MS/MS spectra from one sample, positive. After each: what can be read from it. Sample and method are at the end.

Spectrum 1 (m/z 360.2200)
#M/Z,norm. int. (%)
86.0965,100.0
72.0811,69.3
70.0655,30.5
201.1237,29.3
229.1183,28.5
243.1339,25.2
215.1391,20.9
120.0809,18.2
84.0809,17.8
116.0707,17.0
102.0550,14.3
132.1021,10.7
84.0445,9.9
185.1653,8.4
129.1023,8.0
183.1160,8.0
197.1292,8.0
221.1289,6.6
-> Low-mass fragments fit 120.0809 C8H10N+, 86.0965 C5H12N+, 84.0809 C5H10N+, 72.0811 C4H10N+, 70.0655 C4H8N+. Possible markers: 120.0809 (phenylalanine immonium), 86.0965 (leucine or isoleucine immonium), 84.0809 (lysine or pipecolate immonium). Retention time: 2.0 min.

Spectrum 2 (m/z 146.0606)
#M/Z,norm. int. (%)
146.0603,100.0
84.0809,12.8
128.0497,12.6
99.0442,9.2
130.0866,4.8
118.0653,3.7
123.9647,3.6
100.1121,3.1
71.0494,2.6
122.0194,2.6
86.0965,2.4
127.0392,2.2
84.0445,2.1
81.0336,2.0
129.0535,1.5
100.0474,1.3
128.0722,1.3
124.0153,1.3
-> Assigned ions: 128.0497 C9H6N+, 118.0653 C8H8N+. Best ion formula, uncertain: C9H8NO+. Retention time: 2.1 min.

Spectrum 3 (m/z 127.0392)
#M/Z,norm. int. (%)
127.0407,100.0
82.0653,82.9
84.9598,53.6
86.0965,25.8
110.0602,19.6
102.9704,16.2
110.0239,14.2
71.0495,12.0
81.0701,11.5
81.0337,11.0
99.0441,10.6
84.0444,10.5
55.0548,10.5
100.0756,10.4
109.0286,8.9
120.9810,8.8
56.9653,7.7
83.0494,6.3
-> Precursor loses H2O to 109.0286, CO to 99.0441, CH2O2 to 81.0337. Low-mass fragments fit 55.0548 C4H7+. Retention time: 2.1 min.

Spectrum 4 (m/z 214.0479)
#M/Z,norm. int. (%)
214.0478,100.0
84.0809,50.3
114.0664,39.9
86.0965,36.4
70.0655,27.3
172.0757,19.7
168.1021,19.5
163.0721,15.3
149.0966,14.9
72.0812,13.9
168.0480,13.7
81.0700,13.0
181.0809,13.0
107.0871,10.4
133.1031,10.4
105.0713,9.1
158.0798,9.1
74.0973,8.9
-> Ion formula C10H9NNaO3+; adduct and structure open. This ion alone may not settle the call. Some main peaks are unassigned, so the spectrum may be mixed. Retention time: 2.1 min.

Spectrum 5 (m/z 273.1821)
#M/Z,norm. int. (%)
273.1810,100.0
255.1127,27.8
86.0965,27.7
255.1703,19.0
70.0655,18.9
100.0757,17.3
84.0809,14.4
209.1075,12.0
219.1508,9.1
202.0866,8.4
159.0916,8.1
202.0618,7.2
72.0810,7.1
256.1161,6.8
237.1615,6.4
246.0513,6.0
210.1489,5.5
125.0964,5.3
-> Best ion formula, uncertain: C13H25N2O4+. Estimated probability 0.78. Retention time: 2.1 min.

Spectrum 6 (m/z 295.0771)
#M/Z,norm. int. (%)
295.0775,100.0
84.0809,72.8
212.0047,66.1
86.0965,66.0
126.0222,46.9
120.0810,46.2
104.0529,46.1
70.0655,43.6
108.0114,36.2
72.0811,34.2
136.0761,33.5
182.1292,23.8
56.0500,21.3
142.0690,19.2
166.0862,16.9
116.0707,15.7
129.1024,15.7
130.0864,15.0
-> Best ion formula, uncertain: C10H19N2O4S2+. This scan alone may not settle the call. Estimated probability 0.70. Retention time: 2.1 min.
Structure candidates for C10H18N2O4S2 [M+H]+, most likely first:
  CCC(C)C1=NC(C(=O)NCCS(=O)(=O)O)CS1: 0.30
  not listed: 0.70

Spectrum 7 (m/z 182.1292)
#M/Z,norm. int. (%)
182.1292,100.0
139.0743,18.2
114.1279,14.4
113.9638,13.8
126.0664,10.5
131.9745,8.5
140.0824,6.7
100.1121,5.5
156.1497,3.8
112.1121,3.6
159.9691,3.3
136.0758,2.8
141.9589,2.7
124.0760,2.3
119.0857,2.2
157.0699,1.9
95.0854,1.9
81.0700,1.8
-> Best ion formula, uncertain: C9H16N3O+. This scan alone may not settle the call. Estimated probability 0.77. Retention time: 2.1 min.

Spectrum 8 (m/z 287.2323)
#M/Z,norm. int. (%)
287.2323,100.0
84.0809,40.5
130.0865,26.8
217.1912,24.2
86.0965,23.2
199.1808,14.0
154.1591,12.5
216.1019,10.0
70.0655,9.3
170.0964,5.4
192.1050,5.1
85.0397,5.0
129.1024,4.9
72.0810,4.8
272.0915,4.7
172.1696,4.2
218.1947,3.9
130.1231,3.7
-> Fragment formulas: 217.1912 C11H25N2O2+, 130.0865 C6H12NO2+, 84.0809 C5H10N+. Likely formula C15H30N2O3 ([M+H]+, ion C15H31N2O3+). Class: Carboxylic acids and derivatives. Estimated probability 0.81. Retention time: 2.1 min.

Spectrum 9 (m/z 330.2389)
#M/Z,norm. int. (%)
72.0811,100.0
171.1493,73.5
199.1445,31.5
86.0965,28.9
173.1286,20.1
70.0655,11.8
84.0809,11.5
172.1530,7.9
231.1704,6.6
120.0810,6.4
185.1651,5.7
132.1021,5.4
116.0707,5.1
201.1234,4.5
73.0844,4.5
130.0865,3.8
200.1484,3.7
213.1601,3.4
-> Likely formula C16H31N3O4 ([M+H]+, ion C16H32N3O4+). Estimated probability 0.95. Retention time: 2.2 min.
Structure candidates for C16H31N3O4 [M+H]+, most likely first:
  Val-Val-Leu, CC(C)CC(NC(=O)C(NC(=O)C(N)C(C)C)C(C)C)C(=O)O: 0.29
  Val-Val-Ile, CCC(C)C(NC(=O)C(NC(=O)C(N)C(C)C)C(C)C)C(=O)O: 0.18
  not listed: 0.53

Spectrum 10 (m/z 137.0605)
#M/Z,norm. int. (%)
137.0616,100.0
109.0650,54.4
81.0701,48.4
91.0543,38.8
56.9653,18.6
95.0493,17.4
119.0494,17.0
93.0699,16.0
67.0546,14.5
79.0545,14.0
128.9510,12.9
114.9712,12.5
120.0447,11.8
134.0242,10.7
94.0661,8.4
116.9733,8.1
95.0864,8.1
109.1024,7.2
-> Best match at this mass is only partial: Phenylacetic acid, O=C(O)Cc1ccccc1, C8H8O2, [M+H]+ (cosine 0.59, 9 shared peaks). Tentative formulas, best first: C8H9O2+ (score 0.83, explains 52%). The first would be C8H8O2 as [M+H]+. If C8H9O2+: fragments: 109.0650 C7H9O+, 95.0493 C6H7O+, 91.0543 C7H7+, 81.0701 C6H9+. Precursor loses H2O to 119.0494, CO to 109.0650, C2H2O to 95.0493, CH2O2 to 91.0543. Retention time: 2.2 min.

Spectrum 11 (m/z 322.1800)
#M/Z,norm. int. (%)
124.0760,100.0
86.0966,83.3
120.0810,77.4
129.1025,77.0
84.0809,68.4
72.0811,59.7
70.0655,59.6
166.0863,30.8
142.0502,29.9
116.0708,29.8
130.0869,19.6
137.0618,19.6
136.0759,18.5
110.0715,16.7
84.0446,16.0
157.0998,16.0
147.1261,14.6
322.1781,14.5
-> Tentative formulas, best first: C21H24NO2+ (score 0.68, explains 74%); C13H28N3O4S+ (score 0.12, explains 93%). The first would be C21H23NO2 as [M+H]+. If C21H24NO2+: main product ions: 124.0760 C7H10NO+, 86.0966 C5H12N+. Retention time: 2.2 min.

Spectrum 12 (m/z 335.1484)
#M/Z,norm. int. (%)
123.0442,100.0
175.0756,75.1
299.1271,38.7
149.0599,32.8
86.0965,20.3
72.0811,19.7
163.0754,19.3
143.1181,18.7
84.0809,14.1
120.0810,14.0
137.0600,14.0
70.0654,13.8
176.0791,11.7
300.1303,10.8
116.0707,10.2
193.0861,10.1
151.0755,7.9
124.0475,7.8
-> Precursor loses 2 H2O to 299.1271. Low-mass fragments fit 120.0810 C8H10N+, 86.0965 C5H12N+, 84.0809 C5H10N+, 72.0811 C4H10N+, 70.0654 C4H8N+. Possible markers: 86.0965 (leucine or isoleucine immonium). Retention time: 2.2 min.

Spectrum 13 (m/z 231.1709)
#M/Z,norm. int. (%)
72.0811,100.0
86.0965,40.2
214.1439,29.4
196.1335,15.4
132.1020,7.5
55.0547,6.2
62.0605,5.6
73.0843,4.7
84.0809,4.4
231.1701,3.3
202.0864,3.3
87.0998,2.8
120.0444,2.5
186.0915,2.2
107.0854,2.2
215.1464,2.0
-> Assigned ions: 214.1439 C11H20NO3+, 86.0965 C5H12N+, 72.0811 C4H10N+. Likely formula C11H22N2O3 ([M+H]+, ion C11H23N2O3+). Class: Carboxylic acids and derivatives. Estimated probability 0.99. Retention time: 2.2 min.
Structure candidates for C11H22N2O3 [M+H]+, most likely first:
  Valylleucine, CC(C)CC(NC(=O)C(N)C(C)C)C(=O)O: 0.17
  ValylIsoleucine, CCC(C)C(NC(=O)C(N)C(C)C)C(=O)O: 0.11
  not listed: 0.72

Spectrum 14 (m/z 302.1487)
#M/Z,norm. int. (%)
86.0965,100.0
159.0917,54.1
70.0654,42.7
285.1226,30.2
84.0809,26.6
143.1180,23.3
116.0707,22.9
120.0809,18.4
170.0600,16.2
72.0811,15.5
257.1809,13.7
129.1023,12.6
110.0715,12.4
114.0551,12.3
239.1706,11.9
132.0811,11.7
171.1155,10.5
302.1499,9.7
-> Main product ions: 285.1226 C16H17N2O3+, 159.0917 C10H11N2+, 143.1180 C7H15N2O+, 86.0965 C5H12N+, 84.0809 C5H10N+, 70.0654 C4H8N+. Likely trp-pro, NC(Cc1c[nH]c2ccccc12)C(=O)N1CCCC1C(=O)O or a close isomer (C16H19N3O3, [M+H]+). Class: Carboxylic acids and derivatives. Estimated probability 0.76. Retention time: 2.2 min.
Structure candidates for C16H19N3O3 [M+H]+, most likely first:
  trp-pro, NC(Cc1c[nH]c2ccccc12)C(=O)N1CCCC1C(=O)O: 0.76
  not listed: 0.24

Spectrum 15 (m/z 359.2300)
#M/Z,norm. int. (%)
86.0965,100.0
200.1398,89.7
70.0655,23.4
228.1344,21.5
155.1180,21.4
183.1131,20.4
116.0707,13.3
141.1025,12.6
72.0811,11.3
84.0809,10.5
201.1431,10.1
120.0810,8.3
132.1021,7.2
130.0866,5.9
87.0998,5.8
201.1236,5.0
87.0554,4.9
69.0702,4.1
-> Main product ions: 200.1398 C9H18N3O2+, 86.0965 C5H12N+, 70.0655 C4H8N+. [M+H]+ of C16H30N4O5; a weak lead is Asn-Leu-Ile, CCC(C)C(NC(=O)C(CC(C)C)NC(=O)C(N)CC(N)=O)C(=O)O or something close to it. Class: Polypeptides. Estimated probability 0.52. Retention time: 2.2 min.

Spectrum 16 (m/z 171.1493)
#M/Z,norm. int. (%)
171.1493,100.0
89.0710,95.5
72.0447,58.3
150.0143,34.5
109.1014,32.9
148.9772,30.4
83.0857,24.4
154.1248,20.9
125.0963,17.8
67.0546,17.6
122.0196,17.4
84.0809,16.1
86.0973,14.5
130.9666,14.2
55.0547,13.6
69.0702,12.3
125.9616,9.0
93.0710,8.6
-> [M+H]+ of C9H18N2O; best candidate, uncertain: 3-Cyclohexyl-1,1-dimethylurea, CN(C)C(=O)NC1CCCCC1. Estimated probability 0.59. Retention time: 2.2 min.
Structure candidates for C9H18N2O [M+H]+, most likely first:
  3-Cyclohexyl-1,1-dimethylurea, CN(C)C(=O)NC1CCCCC1: 0.59
  not listed: 0.41

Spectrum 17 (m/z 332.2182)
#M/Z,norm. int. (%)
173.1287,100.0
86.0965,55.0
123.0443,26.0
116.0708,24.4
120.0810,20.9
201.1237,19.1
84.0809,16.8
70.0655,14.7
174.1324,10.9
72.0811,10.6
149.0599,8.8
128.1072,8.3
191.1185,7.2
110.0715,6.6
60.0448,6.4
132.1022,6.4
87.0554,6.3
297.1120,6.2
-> [M+H]+ of C15H29N3O5; a weak lead is Ser-Ile-Leu, CCC(C)C(NC(=O)C(N)CO)C(=O)NC(CC(C)C)C(=O)O or something close to it. Class: Carboxylic acids and derivatives. This scan alone may not settle the call. Estimated probability 0.51. Retention time: 2.2 min.

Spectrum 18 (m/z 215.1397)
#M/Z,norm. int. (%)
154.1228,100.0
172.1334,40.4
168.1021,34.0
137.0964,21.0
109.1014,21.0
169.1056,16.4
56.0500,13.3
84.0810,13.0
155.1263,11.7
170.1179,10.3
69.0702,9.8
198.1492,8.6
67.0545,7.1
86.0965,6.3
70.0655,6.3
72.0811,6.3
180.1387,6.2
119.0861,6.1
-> Likely Dethiobiotin, CC1NC(=O)NC1CCCCCC(=O)O (C10H18N2O3, [M+H]+). Estimated probability 0.75. Retention time: 2.3 min.
Structure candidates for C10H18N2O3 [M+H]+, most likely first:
  Dethiobiotin, CC1NC(=O)NC1CCCCCC(=O)O: 0.75
  not listed: 0.25

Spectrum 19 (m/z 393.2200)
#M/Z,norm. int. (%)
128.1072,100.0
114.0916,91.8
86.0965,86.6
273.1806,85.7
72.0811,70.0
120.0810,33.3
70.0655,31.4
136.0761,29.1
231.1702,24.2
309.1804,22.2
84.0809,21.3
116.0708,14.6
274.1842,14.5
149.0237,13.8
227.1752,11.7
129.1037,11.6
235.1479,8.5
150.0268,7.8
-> Low-mass fragments fit 120.0810 C8H10N+, 86.0965 C5H12N+, 84.0809 C5H10N+, 72.0811 C4H10N+, 70.0655 C4H8N+. Possible markers: 120.0810 (phenylalanine immonium), 86.0965 (leucine or isoleucine immonium), 84.0809 (lysine or pipecolate immonium). Retention time: 2.3 min.

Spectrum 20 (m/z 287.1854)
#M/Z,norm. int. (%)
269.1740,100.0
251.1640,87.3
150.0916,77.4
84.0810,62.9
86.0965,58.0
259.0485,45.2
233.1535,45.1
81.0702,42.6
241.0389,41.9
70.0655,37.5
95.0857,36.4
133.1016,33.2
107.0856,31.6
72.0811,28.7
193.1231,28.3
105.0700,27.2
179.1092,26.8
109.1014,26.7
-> Precursor loses H2O to 269.1740, 2 H2O to 251.1640, 3 H2O to 233.1535. Low-mass fragments fit 95.0857 C7H11+, 86.0965 C5H12N+, 84.0810 C5H10N+, 81.0702 C6H9+, 70.0655 C4H8N+. Possible markers: 86.0965 (leucine or isoleucine immonium), 84.0810 (lysine or pipecolate immonium), 70.0655 (proline immonium). Retention time: 2.3 min.

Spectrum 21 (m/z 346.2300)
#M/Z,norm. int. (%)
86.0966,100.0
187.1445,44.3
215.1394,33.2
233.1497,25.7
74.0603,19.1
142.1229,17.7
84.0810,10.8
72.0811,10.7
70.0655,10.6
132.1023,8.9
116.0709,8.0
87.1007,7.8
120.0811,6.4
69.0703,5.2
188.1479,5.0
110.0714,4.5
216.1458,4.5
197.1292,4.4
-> Low-mass fragments fit 86.0966 C5H12N+, 84.0810 C5H10N+, 74.0603 C3H8NO+, 72.0811 C4H10N+, 70.0655 C4H8N+. Possible markers: 86.0966 (leucine or isoleucine immonium). Retention time: 2.3 min.

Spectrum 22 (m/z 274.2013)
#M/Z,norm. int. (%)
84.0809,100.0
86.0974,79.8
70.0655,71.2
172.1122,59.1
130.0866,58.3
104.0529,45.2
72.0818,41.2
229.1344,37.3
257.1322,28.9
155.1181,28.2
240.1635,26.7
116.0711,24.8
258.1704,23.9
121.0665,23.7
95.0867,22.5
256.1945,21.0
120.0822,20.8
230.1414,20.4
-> Best ion formula, uncertain: C14H28NO4+. Estimated probability 0.82. Retention time: 2.3 min.

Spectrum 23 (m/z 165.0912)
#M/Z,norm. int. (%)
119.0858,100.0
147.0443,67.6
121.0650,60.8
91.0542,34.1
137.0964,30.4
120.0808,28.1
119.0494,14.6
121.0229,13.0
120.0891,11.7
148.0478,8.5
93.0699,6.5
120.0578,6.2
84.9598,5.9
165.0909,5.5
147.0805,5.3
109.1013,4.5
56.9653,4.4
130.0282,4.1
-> Precursor loses CO to 137.0964, CH2O2 to 119.0858, C2H6O to 119.0494. Low-mass fragments fit 120.0808 C8H10N+, 119.0858 C9H11+, 93.0699 C7H9+, 91.0542 C7H7+. Possible markers: 120.0808 (phenylalanine immonium), 91.0542 (benzyl or tropylium). Retention time: 2.4 min.

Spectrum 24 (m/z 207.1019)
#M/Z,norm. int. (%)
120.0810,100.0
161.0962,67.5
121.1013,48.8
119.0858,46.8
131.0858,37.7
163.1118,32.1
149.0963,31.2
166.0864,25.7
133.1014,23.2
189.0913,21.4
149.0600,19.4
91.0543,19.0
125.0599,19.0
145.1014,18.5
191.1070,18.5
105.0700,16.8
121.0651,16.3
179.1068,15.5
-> Precursor loses H2O to 189.0913, CO2 to 163.1118, CH2O2 to 161.0962, C2H2O3 to 133.1014. Low-mass fragments fit 145.1014 C11H13+, 133.1014 C10H13+, 131.0858 C10H11+, 119.0858 C9H11+, 91.0543 C7H7+. Possible markers: 91.0543 (benzyl or tropylium). Retention time: 2.4 min.

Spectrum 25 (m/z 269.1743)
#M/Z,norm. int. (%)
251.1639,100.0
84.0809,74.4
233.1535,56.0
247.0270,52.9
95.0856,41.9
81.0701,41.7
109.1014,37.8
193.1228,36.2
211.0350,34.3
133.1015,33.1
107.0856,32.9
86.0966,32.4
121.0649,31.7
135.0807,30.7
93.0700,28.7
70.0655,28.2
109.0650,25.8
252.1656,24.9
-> Precursor loses H2O to 251.1639, 2 H2O to 233.1535. Low-mass fragments fit 133.1015 C10H13+, 109.1014 C8H13+, 95.0856 C7H11+, 84.0809 C5H10N+, 81.0701 C6H9+. Possible markers: 84.0809 (lysine or pipecolate immonium). Retention time: 2.4 min.

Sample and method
Organism or sample type: Mus musculus
Instrument: Q Exactive
Study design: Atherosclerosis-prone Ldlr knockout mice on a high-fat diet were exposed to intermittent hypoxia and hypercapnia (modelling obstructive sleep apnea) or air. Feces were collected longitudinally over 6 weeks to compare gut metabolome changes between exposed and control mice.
Health: obstructive sleep apnea model
Genotype: Ldlr knockout
Material: feces
Time: age 10 weeks
Treatment: intermittent hypoxia and hypercapnia
Medium: high-fat diet
Method: RPLC positive mode Q Exactive
Title: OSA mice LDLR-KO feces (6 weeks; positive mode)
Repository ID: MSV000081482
